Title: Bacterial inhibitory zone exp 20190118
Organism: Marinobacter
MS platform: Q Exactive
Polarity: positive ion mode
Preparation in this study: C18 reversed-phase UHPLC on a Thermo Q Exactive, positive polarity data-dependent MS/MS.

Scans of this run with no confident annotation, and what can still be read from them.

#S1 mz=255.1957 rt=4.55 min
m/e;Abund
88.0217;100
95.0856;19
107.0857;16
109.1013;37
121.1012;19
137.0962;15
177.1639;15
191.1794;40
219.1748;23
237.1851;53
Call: Ion formula C15H27O3+; adduct and structure open. Confidence 1.00.
Peaks: 237.1851: C15H25O2+ loss of H2O; 219.1748: C15H23O+ loss of 2 H2O; 191.1794: C14H23+ loss of CH2O2 + H2O; 177.1639: C13H21+ loss of C2H6O3; 137.0962: C9H13O+; 121.1012: C9H13+; 109.1013: C8H13+; 107.0857: C8H11+; 95.0856: C7H11+

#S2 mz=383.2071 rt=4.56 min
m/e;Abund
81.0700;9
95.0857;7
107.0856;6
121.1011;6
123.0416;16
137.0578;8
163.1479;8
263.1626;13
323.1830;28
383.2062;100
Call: By mass alone: 163.1479 C12H19+, 121.1011 C9H13+, 107.0856 C8H11+, 95.0857 C7H11+, 81.0700 C6H9+. No formula scored well. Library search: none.

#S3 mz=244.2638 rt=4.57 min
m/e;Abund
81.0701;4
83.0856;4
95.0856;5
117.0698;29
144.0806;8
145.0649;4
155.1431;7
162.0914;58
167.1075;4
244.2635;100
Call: Best ion formula, uncertain: C15H34NO+.

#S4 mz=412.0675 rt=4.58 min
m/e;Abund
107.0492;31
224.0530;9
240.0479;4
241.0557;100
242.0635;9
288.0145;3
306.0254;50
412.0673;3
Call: Best ion formula, uncertain: C21H18NO4S2+. Confidence 0.62.
Peaks: 412.0673: C21H18NO4S2+ (precursor); 306.0254: C14H12NO3S2+; 242.0635: C14H12NOS+; 241.0557: C14H11NOS+•; 240.0479: C14H10NOS+; 224.0530: C14H10NS+; 107.0492: C7H7O+

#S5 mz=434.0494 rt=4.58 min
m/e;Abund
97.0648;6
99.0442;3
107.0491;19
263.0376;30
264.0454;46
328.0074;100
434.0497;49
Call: Tentative formulas, best first: C14H16N3O11S+, score 0.20. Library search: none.

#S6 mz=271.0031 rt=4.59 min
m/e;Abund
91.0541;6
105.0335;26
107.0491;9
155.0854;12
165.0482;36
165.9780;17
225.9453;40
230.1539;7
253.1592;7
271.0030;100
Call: Best ion formula, uncertain: C10H11N2OS3+. Confidence 0.56.
Peaks: 271.0030: C10H11N2OS3+ (precursor); 165.9780: C7H4NS2+; 165.0482: C8H9N2S+; 107.0491: C7H7O+; 105.0335: C7H5O+; 91.0541: C7H7+

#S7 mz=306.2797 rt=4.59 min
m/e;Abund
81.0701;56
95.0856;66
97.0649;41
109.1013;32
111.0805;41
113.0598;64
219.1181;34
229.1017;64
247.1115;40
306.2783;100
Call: Best ion formula, uncertain: C20H36NO+. Confidence 0.56.
Peaks: 306.2783: C20H36NO+ (precursor); 111.0805: C7H11O+; 109.1013: C8H13+; 97.0649: C6H9O+; 95.0856: C7H11+; 81.0701: C6H9+

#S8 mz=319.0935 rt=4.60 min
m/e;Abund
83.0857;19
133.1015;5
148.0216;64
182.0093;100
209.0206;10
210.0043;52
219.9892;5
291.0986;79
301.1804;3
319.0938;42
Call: C16H19N2OS2+; most likely C16H18N2OS2 as [M+H]+. No structure assigned. Confidence 0.85.
Peaks: 319.0938: C16H19N2OS2+ (precursor); 291.0986: C15H19N2S2+ loss of CO; 219.9892: C10H6NOS2+ loss of C6H13N; 210.0043: C9H8NOS2+; 209.0206: C9H9N2S2+; 182.0093: C8H8NS2+; 148.0216: C8H6NS+; 133.1015: C10H13+; 83.0857: C6H11+

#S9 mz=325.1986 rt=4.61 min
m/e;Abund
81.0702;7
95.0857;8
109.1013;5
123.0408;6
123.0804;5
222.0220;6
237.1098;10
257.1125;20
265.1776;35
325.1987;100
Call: Best ion formula, uncertain: C16H30NaO5+. This ion alone may not settle the call. Confidence 0.61.
Peaks: 325.1987: C16H30NaO5+ (precursor); 265.1776: C14H26NaO3+ loss of C2H4O2; 237.1098: C11H18NaO4+ loss of C5H12O; 123.0804: C8H11O+; 123.0408: C5H8NaO2+; 109.1013: C8H13+; 95.0857: C7H11+; 81.0702: C6H9+

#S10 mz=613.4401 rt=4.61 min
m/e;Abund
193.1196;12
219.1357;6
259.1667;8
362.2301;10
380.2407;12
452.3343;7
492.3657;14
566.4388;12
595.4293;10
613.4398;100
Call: Losses from the precursor: H2O to 595.4293. No formula scored well. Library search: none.

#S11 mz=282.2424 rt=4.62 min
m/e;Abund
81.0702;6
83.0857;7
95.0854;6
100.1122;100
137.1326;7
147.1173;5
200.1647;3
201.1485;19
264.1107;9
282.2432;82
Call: Best ion formula, uncertain: C17H32NO2+. Confidence 0.85.
Peaks: 282.2432: C17H32NO2+ (precursor); 147.1173: C11H15+; 137.1326: C10H17+; 100.1122: C6H14N+; 95.0854: C7H11+; 83.0857: C6H11+; 81.0702: C6H9+

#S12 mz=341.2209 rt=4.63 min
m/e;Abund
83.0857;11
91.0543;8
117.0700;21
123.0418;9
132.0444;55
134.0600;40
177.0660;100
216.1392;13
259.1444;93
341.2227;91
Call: C21H29N2O2+; most likely C21H28N2O2 as [M+H]+. No structure assigned. Confidence 0.73.
Peaks: 341.2227: C21H29N2O2+ (precursor); 259.1444: C15H19N2O2+ loss of C6H10; 216.1392: C14H18NO+; 177.0660: C9H9N2O2+; 134.0600: C8H8NO+; 132.0444: C8H6NO+; 117.0700: C9H9+; 91.0543: C7H7+; 83.0857: C6H11+

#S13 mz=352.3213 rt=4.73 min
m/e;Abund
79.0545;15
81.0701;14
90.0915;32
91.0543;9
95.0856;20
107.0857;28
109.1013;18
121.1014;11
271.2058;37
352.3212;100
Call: Best ion formula, uncertain: C22H42NO2+. Confidence 0.82.
Peaks: 352.3212: C22H42NO2+ (precursor); 121.1014: C9H13+; 109.1013: C8H13+; 107.0857: C8H11+; 95.0856: C7H11+; 91.0543: C7H7+; 90.0915: C4H12NO+; 81.0701: C6H9+; 79.0545: C6H7+

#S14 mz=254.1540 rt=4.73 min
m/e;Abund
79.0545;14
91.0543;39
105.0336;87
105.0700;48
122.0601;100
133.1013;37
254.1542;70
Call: Tentatively N-(2-methyl-1-phenylpropan-2-yl)benzamide, CC(C)(Cc1ccccc1)NC(=O)c1ccccc1 (C17H19NO, [M+H]+). Confidence 0.61.
Possible structures for C17H19NO [M+H]+ (probability): N-(2-methyl-1-phenylpropan-2-yl)benzamide, CC(C)(Cc1ccccc1)NC(=O)c1ccccc1, p=0.61; something else, p=0.39
Peaks: 254.1542: C17H20NO+ (precursor); 133.1013: C10H13+; 122.0601: C7H8NO+; 105.0700: C8H9+; 105.0336: C7H5O+; 91.0543: C7H7+; 79.0545: C6H7+

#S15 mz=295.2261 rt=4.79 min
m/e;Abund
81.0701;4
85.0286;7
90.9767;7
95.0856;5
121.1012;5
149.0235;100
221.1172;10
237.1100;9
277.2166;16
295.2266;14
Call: Ion formula C18H31O3+; adduct and structure open.

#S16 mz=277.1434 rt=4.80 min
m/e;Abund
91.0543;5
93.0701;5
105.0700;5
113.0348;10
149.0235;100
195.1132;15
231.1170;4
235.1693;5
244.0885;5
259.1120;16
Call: By mass alone: 113.0348 C4H5N2O2+. Tentative formulas, best first: C16H21O4+, score 0.17. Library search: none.

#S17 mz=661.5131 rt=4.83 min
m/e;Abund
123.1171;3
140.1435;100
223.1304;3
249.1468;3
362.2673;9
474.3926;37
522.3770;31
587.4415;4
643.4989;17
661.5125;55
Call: By mass alone: 140.1435 C9H18N+. Tentative formulas, best first: C37H70N2NaO6+, score 0.09. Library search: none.

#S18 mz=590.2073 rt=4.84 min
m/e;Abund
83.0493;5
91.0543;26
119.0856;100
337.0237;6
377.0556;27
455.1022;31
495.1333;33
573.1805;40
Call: Losses from the precursor: NH3 to 573.1805. By mass alone: 119.0856 C9H11+, 91.0543 C7H7+. Often a marker: 91.0543 (benzyl or tropylium); isomers are possible. Tentative formulas, best first: C38H28N3O4+, score 0.29. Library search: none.

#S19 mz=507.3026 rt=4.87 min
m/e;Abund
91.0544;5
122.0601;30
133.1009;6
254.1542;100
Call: The ion at 254.1542 would be the monomer if this is a proton-bound dimer. By mass alone: 133.1009 C10H13+, 91.0544 C7H7+. Tentative formulas, best first: C22H43N4O9+, score 0.15. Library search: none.

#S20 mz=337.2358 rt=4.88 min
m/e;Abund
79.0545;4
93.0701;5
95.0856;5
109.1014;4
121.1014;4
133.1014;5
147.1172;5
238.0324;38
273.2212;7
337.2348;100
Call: Losses from the precursor: CH2O2 + H2O to 273.2212. By mass alone: 147.1172 C11H15+, 133.1014 C10H13+, 121.1014 C9H13+, 109.1014 C8H13+, 95.0856 C7H11+, 93.0701 C7H9+, 79.0545 C6H7+. No formula scored well. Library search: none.

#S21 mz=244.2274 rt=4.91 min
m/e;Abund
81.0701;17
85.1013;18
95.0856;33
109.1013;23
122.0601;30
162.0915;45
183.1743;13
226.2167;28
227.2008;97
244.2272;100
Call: [M+H]+ of C14H29NO2; a weak lead is N-lauroylethanolamine, CCCCCCCCCCCC(=O)NCCO or something close to it. Class: Organonitrogen compounds. Confidence 0.70.
Peaks: 244.2272: C14H30NO2+ (precursor); 227.2008: C14H27O2+ loss of NH3; 226.2167: C14H28NO+ loss of H2O; 183.1743: C12H23O+ loss of C2H7NO; 109.1013: C8H13+; 95.0856: C7H11+; 85.1013: C6H13+; 81.0701: C6H9+

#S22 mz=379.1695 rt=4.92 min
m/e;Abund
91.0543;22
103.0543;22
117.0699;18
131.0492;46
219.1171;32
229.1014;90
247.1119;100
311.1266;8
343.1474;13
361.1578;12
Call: Best ion formula, uncertain: C27H23O2+. This ion alone may not settle the call. Confidence 0.76.
Peaks: 361.1578: C27H21O+ loss of H2O; 343.1474: C27H19+ loss of 2 H2O; 247.1119: C18H15O+; 229.1014: C18H13+; 219.1171: C17H15+; 131.0492: C9H7O+; 117.0699: C9H9+; 103.0543: C8H7+; 91.0543: C7H7+

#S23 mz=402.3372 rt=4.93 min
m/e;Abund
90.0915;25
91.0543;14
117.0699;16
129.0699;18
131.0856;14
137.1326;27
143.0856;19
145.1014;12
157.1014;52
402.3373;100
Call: C26H44NO2+; most likely C26H43NO2 as [M+H]+. No structure assigned. Confidence 0.72.
Peaks: 402.3373: C26H44NO2+ (precursor); 157.1014: C12H13+; 145.1014: C11H13+; 143.0856: C11H11+; 137.1326: C10H17+; 131.0856: C10H11+; 129.0699: C10H9+; 117.0699: C9H9+; 91.0543: C7H7+; 90.0915: C4H12NO+

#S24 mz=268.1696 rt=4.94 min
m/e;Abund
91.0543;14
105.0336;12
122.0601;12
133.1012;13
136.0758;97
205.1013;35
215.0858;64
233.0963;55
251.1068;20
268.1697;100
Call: C18H22NO+; most likely C18H21NO as [M+H]+. No structure assigned. Confidence 0.72.
Peaks: 268.1697: C18H22NO+ (precursor); 205.1013: C16H13+ loss of C2H9NO; 136.0758: C8H10NO+; 133.1012: C10H13+; 122.0601: C7H8NO+; 105.0336: C7H5O+; 91.0543: C7H7+

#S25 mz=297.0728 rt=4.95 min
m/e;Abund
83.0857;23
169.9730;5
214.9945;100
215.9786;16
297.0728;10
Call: Tentatively N-cyclohexyl-1,3-benzothiazole-2-sulfonamide, O=S(=O)(NC1CCCCC1)c1nc2ccccc2s1 (C13H16N2O2S2, [M+H]+). Class: Benzothiazoles. Confidence 0.58.
Possible structures for C13H16N2O2S2 [M+H]+ (probability): N-cyclohexyl-1,3-benzothiazole-2-sulfonamide, O=S(=O)(NC1CCCCC1)c1nc2ccccc2s1, p=0.58; something else, p=0.42
Peaks: 297.0728: C13H17N2O2S2+ (precursor); 214.9945: C7H7N2O2S2+ loss of C6H10; 169.9730: C6H4NOS2+; 83.0857: C6H11+

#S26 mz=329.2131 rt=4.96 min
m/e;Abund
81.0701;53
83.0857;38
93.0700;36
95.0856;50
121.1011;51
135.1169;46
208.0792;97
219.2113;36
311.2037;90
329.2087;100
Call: Losses from the precursor: H2O to 311.2037. By mass alone: 135.1169 C10H15+, 121.1011 C9H13+, 95.0856 C7H11+, 93.0700 C7H9+, 83.0857 C6H11+, 81.0701 C6H9+. No formula scored well. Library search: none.

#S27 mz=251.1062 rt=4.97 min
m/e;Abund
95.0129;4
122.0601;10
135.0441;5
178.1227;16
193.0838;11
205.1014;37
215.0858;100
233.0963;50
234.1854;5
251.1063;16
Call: C17H15O2+; most likely C17H14O2 as [M+H]+. No structure assigned. Confidence 0.77.
Possible structures for C17H14O2 [M+H]+ (probability): spiro[1,2-dihydroindene-3,3'-4H-isochromene]-1'-one, O=C1OC2(CCc3ccccc32)Cc2ccccc21, p=0.12; 3-[(E)-2-phenylethenyl]-3,4-dihydroisochromen-1-one, O=C1OC(C=Cc2ccccc2)Cc2ccccc21, p=0.03; O=C1OC2(Cc3ccccc3C2)Cc2ccccc21 (in silico), p=0.03; something else, p=0.82
Peaks: 251.1063: C17H15O2+ (precursor); 233.0963: C17H13O+ loss of H2O; 215.0858: C17H11+ loss of 2 H2O; 205.1014: C16H13+ loss of CH2O2; 135.0441: C8H7O2+

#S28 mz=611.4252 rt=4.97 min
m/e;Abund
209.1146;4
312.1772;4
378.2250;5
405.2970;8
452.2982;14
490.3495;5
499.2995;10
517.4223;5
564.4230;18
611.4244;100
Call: No formula scored well. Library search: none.

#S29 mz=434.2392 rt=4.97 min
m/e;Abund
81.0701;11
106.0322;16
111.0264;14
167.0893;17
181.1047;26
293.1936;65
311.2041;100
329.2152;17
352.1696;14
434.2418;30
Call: C21H40NO4S2+; most likely C21H39NO4S2 as [M+H]+. No structure assigned. A better scan would help confirm this. Confidence 0.74.
Peaks: 434.2418: C21H40NO4S2+ (precursor); 329.2152: C18H33O3S+; 311.2041: C18H31O2S+; 293.1936: C18H29OS+; 181.1047: C11H17S+; 167.0893: C10H15S+; 111.0264: C6H7S+; 106.0322: C3H8NOS+; 81.0701: C6H9+

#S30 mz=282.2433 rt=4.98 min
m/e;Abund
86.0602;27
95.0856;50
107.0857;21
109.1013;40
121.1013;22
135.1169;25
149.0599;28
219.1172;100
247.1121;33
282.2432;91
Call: Ion formula C17H32NO2+; adduct and structure open. Confidence 0.99.
Peaks: 282.2432: C17H32NO2+ (precursor); 135.1169: C10H15+; 121.1013: C9H13+; 109.1013: C8H13+; 107.0857: C8H11+; 95.0856: C7H11+; 86.0602: C4H8NO+
